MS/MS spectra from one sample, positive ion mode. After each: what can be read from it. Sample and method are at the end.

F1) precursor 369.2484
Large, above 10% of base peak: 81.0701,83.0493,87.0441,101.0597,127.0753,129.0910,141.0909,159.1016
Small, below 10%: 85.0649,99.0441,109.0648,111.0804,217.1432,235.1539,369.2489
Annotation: C17H37O8+; most likely C17H36O8 as [M+H]+. No structure assigned. Observed at 274 s.
Peaks: 369.2489 C17H37O8+ precursor | 235.1539 C11H23O5+ | 159.1016 C8H15O3+ | 141.0909 C8H13O2+ | 129.0910 C7H13O2+ | 127.0753 C7H11O2+ | 109.0648 C7H9O+ | 101.0597 C5H9O2+ | 99.0441 C5H7O2+ | 87.0441 C4H7O2+ | 85.0649 C5H9O+ | 83.0493 C5H7O+ | 81.0701 C6H9+
Structure candidates for C17H36O8 [M+H]+, most likely first: pentaerythritol propoxylate (5/4 PO/OH), CC(O)COCC(COCC(C)O)(COCC(C)O)COCC(C)O, p=0.30 | OCCCOCC(COCCCO)(COCCCO)COCCCO, p=0.14 | COCCOCC(COCCOC)(COCCOC)COCCOC, p=0.04 | CC(CO)OCC(COC(C)CO)(COC(C)CO)COC(C)CO, p=0.03 | not listed, p=0.49

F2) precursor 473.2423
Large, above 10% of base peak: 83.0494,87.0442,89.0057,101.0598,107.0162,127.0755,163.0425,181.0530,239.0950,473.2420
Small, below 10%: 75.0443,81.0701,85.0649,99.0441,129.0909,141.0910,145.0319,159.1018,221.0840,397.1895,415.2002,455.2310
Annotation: Formula candidates: C20H41O10S+ (100% of fragment height). Small ions: 141.0910 C8H13O2+, 127.0755 C7H11O2+, 101.0598 C5H9O2+, 99.0441 C5H7O2+, 87.0442 C4H7O2+, 83.0494 C5H7O+, 81.0701 C6H9+. Observed at 253 s.

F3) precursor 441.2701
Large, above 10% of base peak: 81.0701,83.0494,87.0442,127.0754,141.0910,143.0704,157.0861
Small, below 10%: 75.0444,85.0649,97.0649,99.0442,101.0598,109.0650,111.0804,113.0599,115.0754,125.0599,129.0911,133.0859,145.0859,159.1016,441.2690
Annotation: C20H41O10+; most likely C20H40O10 as [M+H]+. No structure assigned. Observed at 263 s.
Peaks: 441.2690 C20H41O10+ precursor | 159.1016 C8H15O3+ | 157.0861 C8H13O3+ | 145.0859 C7H13O3+ | 143.0704 C7H11O3+ | 141.0910 C8H13O2+ | 129.0911 C7H13O2+ | 127.0754 C7H11O2+ | 125.0599 C7H9O2+ | 115.0754 C6H11O2+ | 113.0599 C6H9O2+ | 111.0804 C7H11O+ | 109.0650 C7H9O+ | 101.0598 C5H9O2+ | 99.0442 C5H7O2+ | 97.0649 C6H9O+ | 87.0442 C4H7O2+ | 85.0649 C5H9O+ | 83.0494 C5H7O+ | 81.0701 C6H9+ | 75.0444 C3H7O2+

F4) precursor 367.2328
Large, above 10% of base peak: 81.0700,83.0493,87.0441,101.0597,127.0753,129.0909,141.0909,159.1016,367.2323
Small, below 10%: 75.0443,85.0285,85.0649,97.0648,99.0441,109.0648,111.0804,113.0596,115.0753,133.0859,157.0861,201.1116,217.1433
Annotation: C17H35O8+; most likely C17H34O8 as [M+H]+. No structure assigned. Observed at 270 s.
Peaks: 367.2323 C17H35O8+ precursor | 217.1433 C11H21O4+ | 159.1016 C8H15O3+ | 157.0861 C8H13O3+ | 141.0909 C8H13O2+ | 133.0859 C6H13O3+ | 129.0909 C7H13O2+ | 127.0753 C7H11O2+ | 115.0753 C6H11O2+ | 113.0596 C6H9O2+ | 111.0804 C7H11O+ | 109.0648 C7H9O+ | 101.0597 C5H9O2+ | 99.0441 C5H7O2+ | 97.0648 C6H9O+ | 87.0441 C4H7O2+ | 85.0649 C5H9O+ | 83.0493 C5H7O+ | 81.0700 C6H9+ | 75.0443 C3H7O2+

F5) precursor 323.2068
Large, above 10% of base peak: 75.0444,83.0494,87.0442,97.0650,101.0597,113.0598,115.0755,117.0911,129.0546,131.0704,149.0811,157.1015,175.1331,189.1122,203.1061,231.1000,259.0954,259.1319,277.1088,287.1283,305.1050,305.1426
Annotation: Formula candidates: C15H31O7+ (72% of fragment height). The first would be C15H30O7 as [M+H]+. If C15H31O7+: main product ions: 189.1122 C9H17O4+, 175.1331 C9H19O3+, 157.1015 C12H13+, 149.0811 C6H13O4+, 131.0704 C6H11O3+, 129.0546 C6H9O3+, 117.0911 C6H13O2+, 115.0755 C6H11O2+, 113.0598 C6H9O2+, 101.0597 C5H9O2+, 97.0650 C6H9O+, 87.0442 C4H7O2+, 83.0494 C5H7O+, 75.0444 C3H7O2+. Observed at 257 s.

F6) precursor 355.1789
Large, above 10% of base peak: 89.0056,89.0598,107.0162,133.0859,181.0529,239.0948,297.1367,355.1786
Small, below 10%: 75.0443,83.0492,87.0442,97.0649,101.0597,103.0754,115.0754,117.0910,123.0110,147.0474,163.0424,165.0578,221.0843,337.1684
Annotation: Formula candidates: C15H31O7S+ (100% of fragment height). The first would be C15H30O7S as [M+H]+. If C15H31O7S+: fragment formulas: 337.1684 C15H29O6S+, 297.1367 C12H25O6S+, 239.0948 C9H19O5S+, 221.0843 C9H17O4S+, 181.0529 C6H13O4S+, 165.0578 C6H13O3S+, 163.0424 C6H11O3S+, 147.0474 C6H11O2S+, 133.0859 C6H13O3+, 123.0110 C3H7O3S+, 117.0910 C6H13O2+, 115.0754 C6H11O2+, 107.0162 C3H7O2S+, 103.0754 C5H11O2+, 101.0597 C5H9O2+, 97.0649 C6H9O+, 89.0598 C4H9O2+, 89.0056 C3H5OS+, 87.0442 C4H7O2+, 83.0492 C5H7O+, 75.0443 C3H7O2+. Losses from the precursor: H2O to 337.1684. Observed at 254 s.

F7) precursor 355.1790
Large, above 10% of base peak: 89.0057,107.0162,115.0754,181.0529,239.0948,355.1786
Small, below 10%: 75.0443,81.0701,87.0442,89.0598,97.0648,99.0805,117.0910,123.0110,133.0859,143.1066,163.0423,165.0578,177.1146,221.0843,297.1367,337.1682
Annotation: Formula candidates: C15H31O7S+ (95% of fragment height). The first would be C15H30O7S as [M+H]+. If C15H31O7S+: peaks explained: 337.1682 C15H29O6S+, 297.1367 C12H25O6S+, 239.0948 C9H19O5S+, 221.0843 C9H17O4S+, 181.0529 C6H13O4S+, 165.0578 C6H13O3S+, 163.0423 C6H11O3S+, 143.1066 C8H15O2+, 133.0859 C6H13O3+, 123.0110 C3H7O3S+, 117.0910 C6H13O2+, 115.0754 C6H11O2+, 107.0162 C3H7O2S+, 99.0805 C6H11O+, 97.0648 C6H9O+, 89.0598 C4H9O2+, 89.0057 C3H5OS+, 87.0442 C4H7O2+, 81.0701 C6H9+, 75.0443 C3H7O2+. Losses from the precursor: H2O to 337.1682. Observed at 266 s.

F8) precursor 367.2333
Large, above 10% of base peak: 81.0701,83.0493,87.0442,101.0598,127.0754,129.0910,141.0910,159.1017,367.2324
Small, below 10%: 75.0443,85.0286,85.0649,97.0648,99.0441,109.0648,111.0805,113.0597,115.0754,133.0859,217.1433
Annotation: C17H35O8+; most likely C17H34O8 as [M+H]+. No structure assigned. Observed at 264 s.
Peaks: 367.2324 C17H35O8+ precursor | 217.1433 C11H21O4+ | 159.1017 C8H15O3+ | 141.0910 C8H13O2+ | 133.0859 C6H13O3+ | 129.0910 C7H13O2+ | 127.0754 C7H11O2+ | 115.0754 C6H11O2+ | 113.0597 C6H9O2+ | 111.0805 C7H11O+ | 109.0648 C7H9O+ | 101.0598 C5H9O2+ | 99.0441 C5H7O2+ | 87.0442 C4H7O2+ | 85.0649 C5H9O+ | 83.0493 C5H7O+ | 81.0701 C6H9+ | 75.0443 C3H7O2+

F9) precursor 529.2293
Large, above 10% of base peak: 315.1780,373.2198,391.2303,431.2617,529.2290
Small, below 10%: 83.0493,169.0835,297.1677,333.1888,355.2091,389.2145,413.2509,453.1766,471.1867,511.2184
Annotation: Tentative composition C20H42NaO12S+. Another ion of the same compound would help confirm this. Observed at 251 s.
Peaks: 529.2290 C20H42NaO12S+ precursor | 511.2184 C20H40NaO11S+ loss of H2O | 453.1766 C17H34NaO10S+ loss of C3H8O2 | 431.2617 C20H40NaO8+ loss of H2O4S | 391.2303 C17H36NaO8+ | 389.2145 C17H34NaO8+ | 373.2198 C17H34NaO7+ | 333.1888 C14H30NaO7+ | 315.1780 C14H28NaO6+ | 169.0835 C7H14NaO3+ | 83.0493 C5H7O+

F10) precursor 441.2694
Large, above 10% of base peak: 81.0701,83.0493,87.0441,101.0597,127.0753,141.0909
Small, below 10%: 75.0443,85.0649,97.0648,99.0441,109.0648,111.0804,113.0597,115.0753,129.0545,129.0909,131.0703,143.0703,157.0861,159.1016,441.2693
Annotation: C20H41O10+; most likely C20H40O10 as [M+H]+. No structure assigned. Observed at 272 s.
Peaks: 441.2693 C20H41O10+ precursor | 159.1016 C8H15O3+ | 157.0861 C8H13O3+ | 143.0703 C7H11O3+ | 141.0909 C8H13O2+ | 129.0909 C7H13O2+ | 129.0545 C6H9O3+ | 127.0753 C7H11O2+ | 115.0753 C6H11O2+ | 113.0597 C6H9O2+ | 109.0648 C7H9O+ | 101.0597 C5H9O2+ | 99.0441 C5H7O2+ | 97.0648 C6H9O+ | 87.0441 C4H7O2+ | 85.0649 C5H9O+ | 83.0493 C5H7O+ | 81.0701 C6H9+ | 75.0443 C3H7O2+

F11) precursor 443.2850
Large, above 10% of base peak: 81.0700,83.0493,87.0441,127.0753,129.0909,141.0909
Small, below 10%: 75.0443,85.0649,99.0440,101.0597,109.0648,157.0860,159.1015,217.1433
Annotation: Tentative composition C20H43O10+. Observed at 278 s.
Peaks: 159.1015 C8H15O3+ | 141.0909 C8H13O2+ | 129.0909 C7H13O2+ | 127.0753 C7H11O2+ | 101.0597 C5H9O2+ | 99.0440 C5H7O2+ | 87.0441 C4H7O2+ | 85.0649 C5H9O+ | 83.0493 C5H7O+ | 81.0700 C6H9+ | 75.0443 C3H7O2+

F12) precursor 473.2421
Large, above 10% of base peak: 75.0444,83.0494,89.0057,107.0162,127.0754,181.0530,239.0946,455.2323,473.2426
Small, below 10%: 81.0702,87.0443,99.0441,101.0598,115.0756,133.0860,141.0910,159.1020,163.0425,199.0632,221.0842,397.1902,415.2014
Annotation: Tentative composition C21H37N4O6S+. This spectrum alone may not be enough to confirm it. Observed at 265 s.
Peaks: 473.2426 C21H37N4O6S+ precursor | 455.2323 C21H35N4O5S+ loss of H2O | 415.2014 C18H31N4O5S+ loss of C3H6O | 397.1902 C18H29N4O4S+ loss of C3H8O2 | 239.0946 C9H19O5S+ | 221.0842 C9H17O4S+ | 199.0632 C6H15O5S+ | 181.0530 C6H13O4S+ | 163.0425 C6H11O3S+ | 159.1020 C8H15O3+ | 141.0910 C8H13O2+ | 127.0754 C7H11O2+ | 115.0756 C6H11O2+ | 107.0162 C3H7O2S+ | 101.0598 C5H9O2+ | 99.0441 C5H7O2+ | 89.0057 C3H5OS+ | 87.0443 C4H7O2+ | 83.0494 C5H7O+ | 81.0702 C6H9+ | 75.0444 C3H7O2+

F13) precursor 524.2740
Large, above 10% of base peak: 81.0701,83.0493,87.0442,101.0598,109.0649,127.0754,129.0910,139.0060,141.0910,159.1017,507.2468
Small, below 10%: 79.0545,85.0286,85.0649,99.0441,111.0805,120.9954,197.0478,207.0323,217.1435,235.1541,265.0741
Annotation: Tentative composition C20H46NO12S+. Observed at 252 s.
Peaks: 507.2468 C20H43O12S+ loss of NH3 | 265.0741 C10H17O6S+ | 235.1541 C11H23O5+ | 217.1435 C11H21O4+ | 207.0323 C7H11O5S+ | 197.0478 C6H13O5S+ | 159.1017 C8H15O3+ | 141.0910 C8H13O2+ | 139.0060 C3H7O4S+ | 129.0910 C7H13O2+ | 127.0754 C7H11O2+ | 120.9954 C3H5O3S+ | 109.0649 C7H9O+ | 101.0598 C5H9O2+ | 99.0441 C5H7O2+ | 87.0442 C4H7O2+ | 85.0649 C5H9O+ | 83.0493 C5H7O+ | 81.0701 C6H9+

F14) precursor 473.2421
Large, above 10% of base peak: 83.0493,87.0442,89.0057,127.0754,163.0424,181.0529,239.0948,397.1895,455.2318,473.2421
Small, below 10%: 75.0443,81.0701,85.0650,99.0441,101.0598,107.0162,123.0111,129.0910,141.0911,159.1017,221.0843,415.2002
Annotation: Formula candidates: C20H41O10S+ (100% of fragment height). Losses from the precursor: H2O to 455.2318. Small ions: 141.0911 C8H13O2+, 129.0910 C7H13O2+, 127.0754 C7H11O2+, 101.0598 C5H9O2+, 87.0442 C4H7O2+, 85.0650 C5H9O+, 83.0493 C5H7O+, 81.0701 C6H9+, 75.0443 C3H7O2+. Observed at 258 s.

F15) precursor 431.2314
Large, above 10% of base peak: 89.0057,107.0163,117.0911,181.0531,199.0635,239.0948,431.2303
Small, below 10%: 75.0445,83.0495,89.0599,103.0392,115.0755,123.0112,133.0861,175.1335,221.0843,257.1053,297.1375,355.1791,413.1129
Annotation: Formula candidates: C18H39O9S+ (93% of fragment height). Small ions: 117.0911 C6H13O2+, 115.0755 C6H11O2+, 103.0392 C4H7O3+, 75.0445 C3H7O2+. Observed at 256 s.

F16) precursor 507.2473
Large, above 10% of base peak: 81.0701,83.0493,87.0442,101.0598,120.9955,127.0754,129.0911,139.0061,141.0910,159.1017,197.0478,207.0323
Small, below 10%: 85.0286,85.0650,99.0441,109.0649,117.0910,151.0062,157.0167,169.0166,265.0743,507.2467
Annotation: Tentative composition C20H43O12S+. Another ion of the same compound would help confirm this. Observed at 256 s.
Peaks: 507.2467 C20H43O12S+ precursor | 265.0743 C10H17O6S+ | 207.0323 C7H11O5S+ | 197.0478 C6H13O5S+ | 169.0166 C4H9O5S+ | 159.1017 C8H15O3+ | 157.0167 C3H9O5S+ | 151.0062 C4H7O4S+ | 141.0910 C8H13O2+ | 139.0061 C3H7O4S+ | 129.0911 C7H13O2+ | 127.0754 C7H11O2+ | 120.9955 C3H5O3S+ | 117.0910 C6H13O2+ | 109.0649 C7H9O+ | 101.0598 C5H9O2+ | 99.0441 C5H7O2+ | 87.0442 C4H7O2+ | 85.0650 C5H9O+ | 83.0493 C5H7O+ | 81.0701 C6H9+

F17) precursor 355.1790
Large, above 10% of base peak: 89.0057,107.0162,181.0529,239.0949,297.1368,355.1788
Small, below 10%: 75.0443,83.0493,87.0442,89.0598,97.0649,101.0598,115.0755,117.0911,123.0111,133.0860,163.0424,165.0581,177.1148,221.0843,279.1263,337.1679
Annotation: Formula candidates: C15H31O7S+ (95% of fragment height). The first would be C15H30O7S as [M+H]+. If C15H31O7S+: peaks explained: 337.1679 C15H29O6S+, 297.1368 C12H25O6S+, 279.1263 C12H23O5S+, 239.0949 C9H19O5S+, 221.0843 C9H17O4S+, 181.0529 C6H13O4S+, 165.0581 C6H13O3S+, 163.0424 C6H11O3S+, 133.0860 C6H13O3+, 123.0111 C3H7O3S+, 117.0911 C6H13O2+, 115.0755 C6H11O2+, 107.0162 C3H7O2S+, 101.0598 C5H9O2+, 97.0649 C6H9O+, 89.0598 C4H9O2+, 89.0057 C3H5OS+, 87.0442 C4H7O2+, 83.0493 C5H7O+, 75.0443 C3H7O2+. Losses from the precursor: H2O to 337.1679. Observed at 259 s.

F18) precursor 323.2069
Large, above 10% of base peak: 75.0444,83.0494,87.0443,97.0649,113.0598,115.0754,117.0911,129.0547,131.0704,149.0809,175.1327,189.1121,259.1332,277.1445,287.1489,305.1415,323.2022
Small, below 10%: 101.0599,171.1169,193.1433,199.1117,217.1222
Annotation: C15H31O7+; most likely C15H30O7 as [M+H]+. No structure assigned. Observed at 262 s.
Peaks: 193.1433 C9H21O4+ | 189.1121 C9H17O4+ | 175.1327 C9H19O3+ | 171.1169 C13H15+ | 149.0809 C6H13O4+ | 131.0704 C6H11O3+ | 129.0547 C6H9O3+ | 117.0911 C6H13O2+ | 115.0754 C6H11O2+ | 113.0598 C6H9O2+ | 101.0599 C5H9O2+ | 97.0649 C6H9O+ | 87.0443 C4H7O2+ | 83.0494 C5H7O+ | 75.0444 C3H7O2+

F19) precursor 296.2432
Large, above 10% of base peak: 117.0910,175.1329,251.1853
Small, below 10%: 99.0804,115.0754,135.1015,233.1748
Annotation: [M+NH4]+ of C14H30O5; best candidate, uncertain: CCOCC(C)OCC(C)OCC(C)OCC(C)O. Likely class: Organooxygen compounds. Observed at 279 s.
Peaks: 251.1853 C12H27O5+ loss of C2H7N | 233.1748 C12H25O4+ loss of C2H9NO | 135.1015 C6H15O3+ | 117.0910 C6H13O2+ | 115.0754 C6H11O2+
Structure candidates for C14H30O5 [M+NH4]+, most likely first: CCOCC(C)OCC(C)OCC(C)OCC(C)O, p=0.62 | 2-[2-[2-(2-ethoxypropoxy)propoxy]propoxy]propan-1-ol, CCOC(C)COC(C)COC(C)COC(C)CO, p=0.06 | not listed, p=0.32

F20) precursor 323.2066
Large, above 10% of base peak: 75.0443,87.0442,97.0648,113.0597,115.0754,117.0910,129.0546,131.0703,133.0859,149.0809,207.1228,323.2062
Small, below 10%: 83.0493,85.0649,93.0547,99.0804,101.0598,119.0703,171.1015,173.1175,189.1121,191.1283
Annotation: Tentative composition C15H31O7+. Observed at 273 s.
Peaks: 323.2062 C15H31O7+ precursor | 207.1228 C9H19O5+ | 191.1283 C9H19O4+ | 189.1121 C9H17O4+ | 173.1175 C9H17O3+ | 149.0809 C6H13O4+ | 133.0859 C6H13O3+ | 131.0703 C6H11O3+ | 129.0546 C6H9O3+ | 117.0910 C6H13O2+ | 115.0754 C6H11O2+ | 113.0597 C6H9O2+ | 101.0598 C5H9O2+ | 99.0804 C6H11O+ | 97.0648 C6H9O+ | 93.0547 C3H9O3+ | 87.0442 C4H7O2+ | 85.0649 C5H9O+ | 83.0493 C5H7O+ | 75.0443 C3H7O2+

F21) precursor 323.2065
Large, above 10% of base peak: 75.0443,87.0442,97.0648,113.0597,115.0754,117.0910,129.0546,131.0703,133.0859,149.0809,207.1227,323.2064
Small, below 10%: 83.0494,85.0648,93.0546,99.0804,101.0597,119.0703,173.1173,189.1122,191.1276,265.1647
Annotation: Tentative composition C15H31O7+. Observed at 279 s.
Peaks: 323.2064 C15H31O7+ precursor | 207.1227 C9H19O5+ | 189.1122 C9H17O4+ | 173.1173 C9H17O3+ | 149.0809 C6H13O4+ | 133.0859 C6H13O3+ | 131.0703 C6H11O3+ | 129.0546 C6H9O3+ | 119.0703 C5H11O3+ | 117.0910 C6H13O2+ | 115.0754 C6H11O2+ | 113.0597 C6H9O2+ | 101.0597 C5H9O2+ | 99.0804 C6H11O+ | 97.0648 C6H9O+ | 93.0546 C3H9O3+ | 87.0442 C4H7O2+ | 85.0648 C5H9O+ | 83.0494 C5H7O+ | 75.0443 C3H7O2+

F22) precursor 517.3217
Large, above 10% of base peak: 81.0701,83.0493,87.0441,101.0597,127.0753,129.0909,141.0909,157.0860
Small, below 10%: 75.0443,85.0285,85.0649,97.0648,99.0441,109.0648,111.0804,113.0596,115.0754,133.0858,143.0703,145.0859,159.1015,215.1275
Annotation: Tentative composition C23H49O12+. Observed at 275 s.
Peaks: 159.1015 C8H15O3+ | 157.0860 C8H13O3+ | 145.0859 C7H13O3+ | 143.0703 C7H11O3+ | 141.0909 C8H13O2+ | 129.0909 C7H13O2+ | 127.0753 C7H11O2+ | 113.0596 C6H9O2+ | 109.0648 C7H9O+ | 101.0597 C5H9O2+ | 99.0441 C5H7O2+ | 97.0648 C6H9O+ | 87.0441 C4H7O2+ | 85.0649 C5H9O+ | 83.0493 C5H7O+ | 81.0701 C6H9+ | 75.0443 C3H7O2+

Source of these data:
Source given for the study: environmental samples
Instrument: Q Exactive
Preparation in this study: DOM extracted from seawater by solid-phase extraction (PPL cartridges); analysed by LC-MS on a Q Exactive.
Extract: solid-phase extraction (PPL)
Material: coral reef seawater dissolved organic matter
Method: Q Exactive LC-MS
Setting: coral reef
Dataset: DOM - Curacao Coral Reef
Tags: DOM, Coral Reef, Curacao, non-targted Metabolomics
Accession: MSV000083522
